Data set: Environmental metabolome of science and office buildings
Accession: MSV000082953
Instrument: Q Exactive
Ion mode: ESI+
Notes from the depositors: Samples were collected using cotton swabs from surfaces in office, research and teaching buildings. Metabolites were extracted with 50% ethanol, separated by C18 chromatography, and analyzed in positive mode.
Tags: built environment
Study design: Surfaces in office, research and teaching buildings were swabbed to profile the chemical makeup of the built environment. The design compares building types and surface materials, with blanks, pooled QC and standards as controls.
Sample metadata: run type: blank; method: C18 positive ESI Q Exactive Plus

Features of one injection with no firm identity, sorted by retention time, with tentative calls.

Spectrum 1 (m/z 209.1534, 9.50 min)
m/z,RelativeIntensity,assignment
55.0181,138,C3H3O+ (loss of C10H18O)
67.0542,198,C5H7+ (loss of C8H14O2)
81.0698,487,C6H9+ (loss of C7H12O2)
93.0697,235,C7H9+ (loss of C6H12O2)
95.0854,470,C7H11+ (loss of C6H10O2)
97.0648,169,C6H9O+ (loss of C7H12O)
107.0854,291,C8H11+ (loss of C5H10O2)
109.1012,170,C8H13+ (loss of C5H8O2)
111.0804,104,C7H11O+ (loss of C6H10O)
117.9594,1000,
123.0801,175,
131.0854,197,C10H11+ (loss of C3H10O2)
133.1010,106,C10H13+ (loss of C3H8O2)
135.9701,495,
141.0549,118,
149.0963,121,C10H13O+ (loss of C3H8O)
149.1324,158,C11H17+ (loss of C2H4O2)
150.0662,122,
151.1119,137,C10H15O+ (loss of C3H6O)
158.9860,528,
163.0975,134,
167.0923,152,
169.0493,340,
173.1322,426,C13H17+ (loss of 2 H2O)
177.0543,195,
185.9967,222,
191.1430,260,C13H19O+ (loss of H2O)
209.1536,666,C13H21O2+ precursor
Result: Ion formula C13H21O2+; adduct and structure open. Estimated probability 1.00.

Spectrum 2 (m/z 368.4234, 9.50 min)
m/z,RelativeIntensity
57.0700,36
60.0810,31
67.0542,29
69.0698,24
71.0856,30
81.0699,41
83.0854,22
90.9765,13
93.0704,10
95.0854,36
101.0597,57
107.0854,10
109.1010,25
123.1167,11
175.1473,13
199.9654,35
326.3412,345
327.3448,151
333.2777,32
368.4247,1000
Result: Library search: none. No confident formula. Fragments with one fitting formula: 109.1010 C8H13+, 101.0597 C5H9O2+, 95.0854 C7H11+, 83.0854 C6H11+, 81.0699 C6H9+, 71.0856 C5H11+, 69.0698 C5H9+, 67.0542 C5H7+, 60.0810 C3H10N+, 57.0700 C4H9+.

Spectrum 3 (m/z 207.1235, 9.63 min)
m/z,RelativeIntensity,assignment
58.0652,41,C3H8N+ (loss of C7H7N3O)
59.0494,140,C3H7O+ (loss of C7H8N4)
73.0648,635,C4H9O+ (loss of C6H6N4)
81.0696,45,C6H9+ (loss of C4H6N4O)
83.0603,146,C4H7N2+ (loss of C6H8N2O)
95.0851,36,
107.0851,32,
115.9640,761,
116.0527,51,
124.0869,283,C6H10N3+ (loss of C4H5NO)
125.0705,45,C6H9N2O+ (loss of C4H6N2)
131.1063,33,
133.9745,399,
148.0868,265,C8H10N3+ (loss of C2H5NO)
149.0704,31,
149.0958,63,
156.9905,432,
164.0928,44,
165.0783,63,
165.0903,47,
165.1134,1000,C8H13N4+ (loss of C2H2O)
165.9909,91,
166.0972,321,C8H12N3O+ (loss of C2H3N)
173.1330,49,
184.0013,172,
190.0970,61,C10H12N3O+ (loss of NH3)
191.1427,82,
207.1232,485,C10H15N4O+ precursor
Result: Ion formula probably C10H15N4O+. Estimated probability 0.81.

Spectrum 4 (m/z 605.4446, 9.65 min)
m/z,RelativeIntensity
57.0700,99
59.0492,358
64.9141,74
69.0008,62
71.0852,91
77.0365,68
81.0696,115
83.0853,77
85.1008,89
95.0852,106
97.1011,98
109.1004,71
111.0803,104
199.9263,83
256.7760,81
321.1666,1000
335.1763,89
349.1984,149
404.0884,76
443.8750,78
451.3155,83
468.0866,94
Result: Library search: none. No confident formula. Fragments with one fitting formula: 111.0803 C7H11O+, 109.1004 C8H13+, 97.1011 C7H13+, 95.0852 C7H11+, 85.1008 C6H13+, 83.0853 C6H11+, 81.0696 C6H9+, 71.0852 C5H11+, 59.0492 C3H7O+, 57.0700 C4H9+.

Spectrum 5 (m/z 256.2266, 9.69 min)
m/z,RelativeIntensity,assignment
55.0546,189,C4H7+
57.0702,284,C4H9+ (loss of C11H21NO2)
67.0543,467,C5H7+ (loss of C10H23NO2)
69.0700,661,C5H9+ (loss of C10H21NO2)
69.9750,417,
81.0698,673,C6H9+ (loss of C9H21NO2)
83.0854,518,C6H11+ (loss of C9H19NO2)
89.0595,952,
93.0698,313,C7H9+ (loss of C8H21NO2)
95.0855,1000,C7H11+ (loss of C8H19NO2)
97.1011,720,C7H13+ (loss of C8H17NO2)
107.0855,142,C8H11+ (loss of C7H19NO2)
109.1012,791,C8H13+ (loss of C7H17NO2)
111.0795,149,C7H11O+ (loss of C8H19NO)
111.1166,452,C8H15+ (loss of C7H15NO2)
121.1009,459,
123.1165,302,C9H15+ (loss of C6H15NO2)
130.1587,542,
133.0856,439,
133.1009,141,C10H13+ (loss of C5H17NO2)
147.1161,328,
193.1221,316,
203.1793,751,C15H23+ (loss of 2 H2O + NH3)
215.1063,289,
221.1899,409,C15H25O+ (loss of H2O + NH3)
239.1281,172,
239.1483,794,
256.2279,293,C15H30NO2+ precursor
Result: Ion formula probably C15H30NO2+. Estimated probability 0.77.

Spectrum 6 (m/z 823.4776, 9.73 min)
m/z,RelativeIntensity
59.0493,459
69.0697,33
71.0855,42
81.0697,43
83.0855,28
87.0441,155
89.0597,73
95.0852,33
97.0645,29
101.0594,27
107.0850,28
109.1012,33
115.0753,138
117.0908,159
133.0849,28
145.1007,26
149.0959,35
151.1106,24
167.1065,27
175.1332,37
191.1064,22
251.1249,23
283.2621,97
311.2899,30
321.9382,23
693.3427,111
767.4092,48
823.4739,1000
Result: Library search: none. No confident formula. Fragments with one fitting formula: 149.0959 C10H13O+, 145.1007 C11H13+, 117.0908 C6H13O2+, 115.0753 C6H11O2+, 109.1012 C8H13+, 107.0850 C8H11+, 101.0594 C5H9O2+, 97.0645 C6H9O+, 95.0852 C7H11+, 89.0597 C4H9O2+, 87.0441 C4H7O2+, 83.0855 C6H11+, 81.0697 C6H9+, 71.0855 C5H11+, 69.0697 C5H9+, 59.0493 C3H7O+. Commonly read as 89.0597 (polyethylene glycol unit), though other structures fit.

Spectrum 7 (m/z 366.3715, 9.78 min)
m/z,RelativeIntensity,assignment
55.0545,113,C4H7+
57.0701,313,C4H9+
67.0542,132,C5H7+
69.0699,341,C5H9+
71.0855,231,C5H11+
81.0698,287,C6H9+
83.0854,457,C6H11+
85.1011,149,C6H13+
93.0696,101,C7H9+
95.0853,268,C7H11+
97.0646,107,C6H9O+
97.1011,421,C7H13+
100.0756,123,C5H10NO+
107.0855,99,C8H11+
109.1011,185,C8H13+
111.0803,106,C7H11O+
111.1166,184,C8H15+
114.0913,118,C6H12NO+
121.1008,167,
123.1165,122,C9H15+
128.1065,104,C7H14NO+
135.1168,206,C10H15+
149.1323,139,C11H17+
163.1476,80,C12H19+
331.3345,211,C24H43+ (loss of H2O + NH3)
349.2749,80,
349.3453,351,C24H45O+ (loss of NH3)
366.3723,1000,C24H48NO+ precursor
Result: Likely formula C24H47NO ([M+H]+, ion C24H48NO+). Likely class: Fatty Acyls. Estimated probability 0.95.

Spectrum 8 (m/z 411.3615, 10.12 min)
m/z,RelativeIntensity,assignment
57.0700,25,C4H9+
59.0493,29,C3H7O+
67.0542,15,C5H7+
69.0698,17,C5H9+
71.0853,24,C5H11+
81.0698,216,C6H9+
83.0854,15,C6H11+
87.0440,31,
93.0698,16,C7H9+
95.0854,69,C7H11+
97.1011,14,C7H13+
107.0494,29,C7H7O+
107.0861,22,C8H11+
109.1007,50,C8H13+
133.1010,17,C10H13+
134.0805,14,
147.1164,18,C11H15+
157.1013,23,C12H13+
163.1468,16,
177.1629,13,C13H21+
299.3500,12,
411.3613,1000,C29H47O+ precursor
Result: Likely formula C29H46O ([M+H]+, ion C29H47O+). Likely class: Steroids and steroid derivatives. Estimated probability 0.79.
Possible structures (probability): Stigmasta-3,5-dien-7-one, CCC(CCC(C)C1CCC2C3C(=O)C=C4C=CCCC4(C)C3CCC12C)C(C)C as [M+H]+: 0.32; CCC(CCC(C)C1CCC2C3C(=O)C=C4CC(O)CCC4(C)C3CCC12C)C(C)C as [M+H-H2O]+: 0.06; Stigmasta-4,6-dien-3-one, CCC(CCC(C)C1CCC2C3C=CC4=CC(=O)CCC4(C)C3CCC12C)C(C)C as [M+H]+: 0.04; not listed: 0.58

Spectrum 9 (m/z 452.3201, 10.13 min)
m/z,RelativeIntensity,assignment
57.0701,230,C4H9+ (*CCCC)
69.0701,57,C5H9+
71.0855,197,C5H11+
73.0283,51,C3H5O2+
83.0483,53,C5H7O+
83.0852,66,C6H11+
85.1014,75,C6H13+
89.0595,1000,C4H9O2+
95.0846,66,C7H11+
101.0705,52,
101.0959,100,C6H13O+ (*CCOCCCC)
107.0700,256,C4H11O3+
111.0439,177,C6H7O2+
133.0860,210,C6H13O3+
145.1221,575,C8H17O2+ (*CCOCCOCCCC)
155.0699,720,C8H11O3+
157.0855,172,C8H13O3+
163.1326,716,C8H19O3+ (*OCCOCCOCCCC)
167.0953,49,
173.0805,70,C8H13O4+
210.1845,90,C13H24NO+
217.1069,107,C10H17O5+
226.1799,77,C13H24NO2+
239.1484,59,C10H23O6+
255.1582,76,
273.1688,58,
284.0854,66,
317.1947,336,
Result: [M+NH4]+ of C22H42O8, probably Bis[2-(2-butoxyethoxy)ethyl] hexandioate, CCCCOCCOCCOC(=O)CCCCC(=O)OCCOCCOCCCC. Estimated probability 0.70.
Possible structures for C22H42O8 [M+NH4]+ (probability): Bis[2-(2-butoxyethoxy)ethyl] hexandioate, CCCCOCCOCCOC(=O)CCCCC(=O)OCCOCCOCCCC: 0.70; not listed: 0.30

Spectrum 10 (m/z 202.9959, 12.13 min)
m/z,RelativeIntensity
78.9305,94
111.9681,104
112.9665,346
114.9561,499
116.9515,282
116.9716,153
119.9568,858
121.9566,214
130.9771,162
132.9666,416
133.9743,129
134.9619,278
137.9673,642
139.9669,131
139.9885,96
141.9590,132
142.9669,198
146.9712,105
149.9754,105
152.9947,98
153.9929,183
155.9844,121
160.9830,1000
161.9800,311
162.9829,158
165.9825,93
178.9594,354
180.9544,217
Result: Likely inorganic or metal-containing ion. Estimated probability 0.80.

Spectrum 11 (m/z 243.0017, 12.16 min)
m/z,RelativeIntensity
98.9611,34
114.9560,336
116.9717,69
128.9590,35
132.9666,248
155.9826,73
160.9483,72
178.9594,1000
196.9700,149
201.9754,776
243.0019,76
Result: Likely inorganic or metal-containing ion. Estimated probability 0.80.

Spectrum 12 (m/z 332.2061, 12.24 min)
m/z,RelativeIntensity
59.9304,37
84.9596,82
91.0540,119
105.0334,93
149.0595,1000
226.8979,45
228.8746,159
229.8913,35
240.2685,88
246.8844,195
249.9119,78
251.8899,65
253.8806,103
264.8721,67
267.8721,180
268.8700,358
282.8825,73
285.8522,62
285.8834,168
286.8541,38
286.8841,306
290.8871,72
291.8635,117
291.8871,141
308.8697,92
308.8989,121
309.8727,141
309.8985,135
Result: Ion formula probably C16H30NO6+. The call may need more than this one scan. Much of the strong signal is not assigned to this ion.
